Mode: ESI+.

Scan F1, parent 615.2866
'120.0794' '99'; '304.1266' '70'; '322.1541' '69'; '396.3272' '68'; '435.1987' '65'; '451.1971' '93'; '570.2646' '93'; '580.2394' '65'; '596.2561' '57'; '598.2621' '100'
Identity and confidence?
Formula candidates: C27H43N4O12+ (score 0.18, explains 90%). Mass differences fit CH3NO to 570.2646. Elutes at 12.8 min.

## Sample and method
Sample origin: Bacteria (unidentified marine isolate)
Instrument: micrOTOF-Q II
Sample metadata: method: C18 reverse phase, ESI positive, micrOTOF-Q II; extract: ethyl acetate; material: bacterial culture extract; medium: A1 liquid medium; insecticidal activity class: C
Data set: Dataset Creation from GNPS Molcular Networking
